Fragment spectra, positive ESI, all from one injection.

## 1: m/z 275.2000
mz 275.203, y 999, id C18H27O2+ precursor
mz 257.191, y 163, id C18H25O+
mz 239.179, y 89
mz 229.135, y 299
mz 215.119, y 136
mz 190.002, y 107
mz 176.108, y 397
mz 163.076, y 289, id C10H11O2+
mz 162.092, y 148
mz 161.133, y 136, id C12H17+
mz 159.117, y 98, id C12H15+
mz 149.133, y 89, id C11H17+
mz 148.113, y 139
mz 147.118, y 248, id C11H15+
mz 145.102, y 118, id C11H13+
mz 140.144, y 120
mz 135.118, y 120, id C10H15+
mz 133.102, y 265, id C10H13+
mz 121.102, y 157, id C9H13+
mz 119.086, y 193, id C9H11+
mz 109.102, y 173, id C8H13+
mz 107.086, y 122, id C8H11+
mz 105.070, y 158, id C8H9+
mz 95.086, y 182, id C7H11+
mz 93.071, y 84, id C7H9+
mz 81.071, y 146, id C6H9+
mz 69.071, y 112, id C5H9+
mz 57.071, y 107, id C4H9+
Assignment: The ion is C18H27O2+. Retention time: 784 s.

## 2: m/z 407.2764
mz 389.149, y 32
mz 367.158, y 44
mz 348.263, y 39
mz 347.256, y 999, id C20H36NaO3+
mz 347.104, y 28
mz 330.013, y 90
mz 325.074, y 26
mz 317.210, y 260, id C18H30NaO3+
mz 309.079, y 24
mz 222.114, y 40
mz 155.011, y 199
mz 126.055, y 32
mz 124.040, y 42
mz 123.056, y 35
mz 113.021, y 42, id C3H6NaO3+
mz 98.985, y 95
mz 86.097, y 36
mz 72.082, y 141
mz 71.086, y 27
mz 69.880, y 23
mz 57.070, y 29
Assignment: Ion formula probably C22H40NaO5+. Retention time: 782 s.

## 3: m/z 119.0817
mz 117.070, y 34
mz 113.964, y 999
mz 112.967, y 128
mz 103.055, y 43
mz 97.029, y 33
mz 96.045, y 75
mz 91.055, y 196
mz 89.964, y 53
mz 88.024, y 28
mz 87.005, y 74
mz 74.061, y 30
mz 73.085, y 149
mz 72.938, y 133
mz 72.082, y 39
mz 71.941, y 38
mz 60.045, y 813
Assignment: Ion formula probably C4H11N2O2+. This spectrum alone may not be enough to confirm it. Much of the strong signal is not assigned to this ion. Retention time: 785 s.

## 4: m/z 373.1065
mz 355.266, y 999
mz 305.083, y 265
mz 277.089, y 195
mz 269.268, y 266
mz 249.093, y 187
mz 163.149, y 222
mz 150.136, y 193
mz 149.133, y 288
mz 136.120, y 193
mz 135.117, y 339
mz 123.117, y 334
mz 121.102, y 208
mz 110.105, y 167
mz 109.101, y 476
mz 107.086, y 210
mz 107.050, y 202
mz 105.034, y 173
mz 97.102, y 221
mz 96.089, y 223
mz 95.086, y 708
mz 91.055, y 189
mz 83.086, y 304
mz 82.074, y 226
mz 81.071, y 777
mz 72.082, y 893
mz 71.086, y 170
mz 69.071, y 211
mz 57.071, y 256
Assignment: Ion formula probably C23H17O5+. A better scan would help confirm this. Retention time: 784 s.

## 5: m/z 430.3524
mz 298.312, y 35
mz 205.123, y 170, id C13H17O2+
mz 191.107, y 22
mz 177.092, y 31
mz 166.095, y 85
mz 165.092, y 999, id C10H13O2+
mz 164.084, y 549, id C10H12O2+•
mz 163.112, y 23
mz 152.083, y 21
mz 71.086, y 29
mz 57.071, y 34
Assignment: Ion formula probably C24H48NO5+. This spectrum alone may not be enough to confirm it. Retention time: 782 s.

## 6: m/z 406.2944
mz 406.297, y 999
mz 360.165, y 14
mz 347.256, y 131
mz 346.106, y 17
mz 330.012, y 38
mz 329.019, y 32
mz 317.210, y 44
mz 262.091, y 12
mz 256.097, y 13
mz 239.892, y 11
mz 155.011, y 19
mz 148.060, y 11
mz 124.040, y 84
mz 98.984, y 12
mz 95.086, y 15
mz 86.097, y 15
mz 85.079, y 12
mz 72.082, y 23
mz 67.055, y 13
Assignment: Small ions: 124.040 C6H6NO2+, 95.086 C7H11+, 86.097 C5H12N+, 67.055 C5H7+. No confident formula. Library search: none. Retention time: 782 s.

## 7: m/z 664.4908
mz 664.496, y 146, id C35H71NO8P+ precursor
mz 577.459, y 40
mz 523.534, y 213
mz 523.461, y 999
mz 522.525, y 317, id C34H68NO2+
mz 299.259, y 110, id C18H35O3+
mz 282.280, y 49, id C18H36NO+
mz 268.263, y 81
mz 264.268, y 43
mz 225.222, y 127, id C15H29O+
mz 184.073, y 92
mz 151.148, y 93, id C11H19+
mz 137.133, y 107, id C10H17+
mz 125.133, y 65, id C9H17+
mz 123.117, y 199, id C9H15+
mz 111.117, y 181, id C8H15+
mz 109.102, y 243, id C8H13+
mz 97.102, y 216, id C7H13+
mz 95.086, y 374, id C7H11+
mz 85.102, y 174, id C6H13+
mz 83.086, y 217, id C6H11+
mz 81.071, y 314, id C6H9+
mz 71.086, y 276, id C5H11+
mz 69.071, y 216, id C5H9+
mz 67.055, y 125, id C5H7+
mz 60.045, y 76, id C2H6NO+
mz 57.071, y 308, id C4H9+
mz 55.055, y 51, id C4H7+
Assignment: Likely the lipid PE 30:0 (C35H70NO8P, [M+H]+). A better scan would help confirm this. Retention time: 783 s.

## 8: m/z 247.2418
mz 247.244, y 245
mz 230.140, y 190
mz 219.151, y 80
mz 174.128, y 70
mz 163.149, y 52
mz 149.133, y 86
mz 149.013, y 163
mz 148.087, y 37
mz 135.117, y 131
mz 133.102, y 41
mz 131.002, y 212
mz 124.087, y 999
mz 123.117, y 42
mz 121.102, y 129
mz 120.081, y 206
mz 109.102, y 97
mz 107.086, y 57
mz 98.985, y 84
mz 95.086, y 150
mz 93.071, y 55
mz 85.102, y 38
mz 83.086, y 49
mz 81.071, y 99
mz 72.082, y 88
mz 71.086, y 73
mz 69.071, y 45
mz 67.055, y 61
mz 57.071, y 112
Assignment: Small ions: 163.149 C12H19+, 149.133 C11H17+, 135.117 C10H15+, 121.102 C9H13+, 109.102 C8H13+, 107.086 C8H11+, 95.086 C7H11+, 93.071 C7H9+, 81.071 C6H9+, 71.086 C5H11+, 67.055 C5H7+. No confident formula. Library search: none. Retention time: 783 s.

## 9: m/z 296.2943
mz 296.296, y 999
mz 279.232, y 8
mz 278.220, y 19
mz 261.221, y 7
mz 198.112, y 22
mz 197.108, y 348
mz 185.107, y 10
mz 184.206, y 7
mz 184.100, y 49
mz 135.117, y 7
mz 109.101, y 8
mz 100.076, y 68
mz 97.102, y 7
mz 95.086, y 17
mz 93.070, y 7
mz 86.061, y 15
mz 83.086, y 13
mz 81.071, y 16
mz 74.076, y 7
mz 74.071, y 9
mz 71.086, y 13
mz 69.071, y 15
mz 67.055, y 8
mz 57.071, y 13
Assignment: Ion formula probably C19H38NO+. Another ion of the same compound would help confirm this. Retention time: 782 s.

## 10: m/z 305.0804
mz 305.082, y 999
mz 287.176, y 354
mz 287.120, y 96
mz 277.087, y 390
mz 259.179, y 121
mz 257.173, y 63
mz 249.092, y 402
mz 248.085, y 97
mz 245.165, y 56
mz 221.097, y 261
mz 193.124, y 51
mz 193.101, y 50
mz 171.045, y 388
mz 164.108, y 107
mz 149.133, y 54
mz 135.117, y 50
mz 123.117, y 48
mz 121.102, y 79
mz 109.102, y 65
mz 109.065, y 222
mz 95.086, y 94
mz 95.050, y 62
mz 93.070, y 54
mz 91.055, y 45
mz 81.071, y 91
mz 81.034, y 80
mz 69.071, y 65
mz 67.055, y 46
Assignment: Ion formula probably C19H13O4+. Retention time: 783 s.

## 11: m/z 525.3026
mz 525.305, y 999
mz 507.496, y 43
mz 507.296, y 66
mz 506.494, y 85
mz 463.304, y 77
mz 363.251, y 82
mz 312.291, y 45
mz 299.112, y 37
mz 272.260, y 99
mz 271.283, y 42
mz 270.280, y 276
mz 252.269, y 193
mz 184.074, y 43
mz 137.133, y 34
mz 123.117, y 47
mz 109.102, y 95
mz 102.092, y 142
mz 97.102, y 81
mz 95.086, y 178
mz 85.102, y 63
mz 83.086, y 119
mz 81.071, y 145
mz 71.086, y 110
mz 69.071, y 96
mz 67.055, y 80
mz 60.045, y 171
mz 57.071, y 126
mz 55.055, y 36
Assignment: Precursor loses C6H10O5 to 363.251. Small ions: 137.133 C10H17+, 123.117 C9H15+, 109.102 C8H13+, 102.092 C5H12NO+, 97.102 C7H13+, 95.086 C7H11+, 85.102 C6H13+, 83.086 C6H11+, 81.071 C6H9+, 71.086 C5H11+, 69.071 C5H9+, 67.055 C5H7+, 60.045 C2H6NO+, 57.071 C4H9+, 55.055 C4H7+. No confident formula. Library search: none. Retention time: 784 s.

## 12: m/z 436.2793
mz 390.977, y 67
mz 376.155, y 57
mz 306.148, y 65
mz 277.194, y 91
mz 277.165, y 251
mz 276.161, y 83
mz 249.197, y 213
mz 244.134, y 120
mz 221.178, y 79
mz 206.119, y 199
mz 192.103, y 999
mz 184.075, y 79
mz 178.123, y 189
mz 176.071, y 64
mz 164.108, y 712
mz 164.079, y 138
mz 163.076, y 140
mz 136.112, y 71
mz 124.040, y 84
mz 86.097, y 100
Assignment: Small ions: 164.108 C10H14NO+, 136.112 C9H14N+, 124.040 C6H6NO2+, 86.097 C5H12N+. No confident formula. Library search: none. Retention time: 783 s.

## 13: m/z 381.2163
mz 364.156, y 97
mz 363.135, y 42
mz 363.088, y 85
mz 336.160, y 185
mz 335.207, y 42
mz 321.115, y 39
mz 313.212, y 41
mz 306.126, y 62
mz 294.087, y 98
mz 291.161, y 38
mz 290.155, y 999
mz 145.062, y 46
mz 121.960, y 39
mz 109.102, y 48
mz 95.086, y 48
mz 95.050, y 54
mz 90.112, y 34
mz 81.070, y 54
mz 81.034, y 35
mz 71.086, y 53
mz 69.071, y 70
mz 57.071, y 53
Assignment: Precursor loses C2H7N to 336.160, C3H9NO2 to 290.155. Ranked ion formulas (unconfirmed): C23H29N2O3+ (62% of fragment height). Top candidate: [M+H]+ of C23H28N2O3. Assuming C23H29N2O3+: fragments: 336.160 C21H22NO3+, 290.155 C20H20NO+, 145.062 C5H9N2O3+, 109.102 C8H13+, 95.086 C7H11+, 95.050 C6H7O+, 81.070 C6H9+, 71.086 C5H11+, 69.071 C5H9+, 57.071 C4H9+. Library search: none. Retention time: 782 s.

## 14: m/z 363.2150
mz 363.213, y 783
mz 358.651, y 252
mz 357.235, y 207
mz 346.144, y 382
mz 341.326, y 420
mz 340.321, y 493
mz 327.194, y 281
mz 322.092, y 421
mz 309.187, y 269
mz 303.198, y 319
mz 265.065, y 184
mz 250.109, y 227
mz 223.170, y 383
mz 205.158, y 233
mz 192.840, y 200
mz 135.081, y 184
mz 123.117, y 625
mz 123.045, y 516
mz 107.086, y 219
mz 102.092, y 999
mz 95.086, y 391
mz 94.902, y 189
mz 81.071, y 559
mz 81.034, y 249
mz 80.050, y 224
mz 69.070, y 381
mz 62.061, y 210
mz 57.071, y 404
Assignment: Small ions: 135.081 C9H11O+, 123.117 C9H15+, 123.045 C7H7O2+, 107.086 C8H11+, 102.092 C5H12NO+, 95.086 C7H11+, 81.071 C6H9+, 81.034 C5H5O+, 80.050 C5H6N+, 69.070 C5H9+, 62.061 C2H8NO+, 57.071 C4H9+. No confident formula. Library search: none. Retention time: 783 s.

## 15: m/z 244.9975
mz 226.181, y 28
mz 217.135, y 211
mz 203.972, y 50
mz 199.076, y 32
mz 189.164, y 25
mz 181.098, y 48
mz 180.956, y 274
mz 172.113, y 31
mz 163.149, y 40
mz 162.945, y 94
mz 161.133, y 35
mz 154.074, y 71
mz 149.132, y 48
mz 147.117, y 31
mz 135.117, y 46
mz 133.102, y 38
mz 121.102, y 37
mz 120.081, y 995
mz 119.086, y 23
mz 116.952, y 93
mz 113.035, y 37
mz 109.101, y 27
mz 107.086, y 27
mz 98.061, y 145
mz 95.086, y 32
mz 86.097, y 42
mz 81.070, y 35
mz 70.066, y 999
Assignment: No confident formula. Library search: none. Retention time: 785 s.

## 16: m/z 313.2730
mz 313.275, y 999, id C19H37O3+ precursor
mz 296.296, y 555
mz 285.161, y 63
mz 268.135, y 59
mz 267.133, y 967
mz 266.129, y 64
mz 257.247, y 131
mz 239.238, y 56, id C16H31O+
mz 214.071, y 67
mz 181.134, y 87
mz 137.133, y 52, id C10H17+
mz 123.118, y 101, id C9H15+
mz 121.101, y 41, id C9H13+
mz 111.117, y 38
mz 109.102, y 235, id C8H13+
mz 103.076, y 38
mz 99.117, y 43, id C7H15+
mz 97.102, y 144, id C7H13+
mz 95.086, y 364, id C7H11+
mz 85.102, y 446, id C6H13+
mz 83.086, y 240, id C6H11+
mz 81.071, y 269, id C6H9+
mz 71.086, y 641, id C5H11+
mz 69.071, y 197, id C5H9+
mz 67.055, y 142, id C5H7+
mz 57.071, y 807, id C4H9+
mz 57.034, y 274, id C3H5O+
mz 55.055, y 64, id C4H7+
Assignment: The ion is C19H37O3+. Class: Glycerolipids. Retention time: 785 s.

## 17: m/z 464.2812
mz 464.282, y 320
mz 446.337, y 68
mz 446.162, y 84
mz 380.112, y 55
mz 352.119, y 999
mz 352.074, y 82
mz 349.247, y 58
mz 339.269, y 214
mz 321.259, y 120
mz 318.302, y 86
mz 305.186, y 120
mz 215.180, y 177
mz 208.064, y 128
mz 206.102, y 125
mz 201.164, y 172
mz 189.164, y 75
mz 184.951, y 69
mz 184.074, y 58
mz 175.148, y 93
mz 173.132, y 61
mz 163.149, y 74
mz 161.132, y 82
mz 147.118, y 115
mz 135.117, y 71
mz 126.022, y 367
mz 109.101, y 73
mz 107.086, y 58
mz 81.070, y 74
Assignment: Small ions: 163.149 C12H19+, 147.118 C11H15+, 135.117 C10H15+, 109.101 C8H13+, 107.086 C8H11+, 81.070 C6H9+. No confident formula. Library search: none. Retention time: 783 s.

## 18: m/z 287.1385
mz 287.141, y 999, id C16H19N2O3+ precursor
mz 269.227, y 21
mz 269.158, y 17
mz 269.123, y 28
mz 263.891, y 18
mz 245.166, y 33
mz 242.155, y 26
mz 241.143, y 32
mz 235.898, y 35
mz 228.125, y 24
mz 228.103, y 56, id C14H14NO2+
mz 227.145, y 20
mz 227.119, y 531, id C14H15N2O+
mz 214.124, y 46, id C14H16NO+
mz 200.127, y 22
mz 199.124, y 477, id C13H15N2+
mz 184.100, y 36
mz 177.140, y 22
mz 163.076, y 23, id C10H11O2+
mz 158.097, y 51, id C11H12N+
mz 121.101, y 31, id C9H13+
mz 113.060, y 17
mz 95.086, y 29, id C7H11+
mz 82.066, y 22, id C5H8N+
mz 81.071, y 21
mz 81.034, y 27, id C5H5O+
mz 69.071, y 27, id C5H9+
mz 57.071, y 20
Assignment: Likely formula C16H18N2O3 ([M+H]+, ion C16H19N2O3+). Retention time: 784 s.

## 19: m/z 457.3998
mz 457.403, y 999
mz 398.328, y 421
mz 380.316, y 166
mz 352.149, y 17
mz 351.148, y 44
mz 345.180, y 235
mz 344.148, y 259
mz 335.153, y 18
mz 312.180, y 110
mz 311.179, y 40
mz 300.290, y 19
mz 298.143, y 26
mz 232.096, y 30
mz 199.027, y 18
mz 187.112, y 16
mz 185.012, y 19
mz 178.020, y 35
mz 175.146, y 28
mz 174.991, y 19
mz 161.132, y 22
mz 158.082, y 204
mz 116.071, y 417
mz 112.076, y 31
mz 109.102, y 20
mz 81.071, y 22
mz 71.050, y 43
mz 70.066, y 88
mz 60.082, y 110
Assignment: Precursor loses C3H9N to 398.328. Small ions: 158.082 C7H12NO3+, 116.071 C5H10NO2+, 112.076 C6H10NO+, 81.071 C6H9+, 71.050 C4H7O+, 70.066 C4H8N+, 60.082 C3H10N+. Commonly read as 70.066 (proline immonium), though other structures fit. No confident formula. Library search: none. Retention time: 785 s.

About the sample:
Source given for the study: cereal vinegar sediment (food)
Instrument: Q Exactive HF-X
Study design: Untargeted LC-MS/MS profiling of the metabolite composition of cereal vinegar sediment, a precipitate from traditional grain vinegar. Runs are replicate extracts of the same sediment in positive mode; the hepatoprotective mouse study is not part of these runs.
Run details: material: cereal vinegar sediment; extract: 80% methanol; method: positive mode, HSS T3, Q Exactive HF-X
Dataset: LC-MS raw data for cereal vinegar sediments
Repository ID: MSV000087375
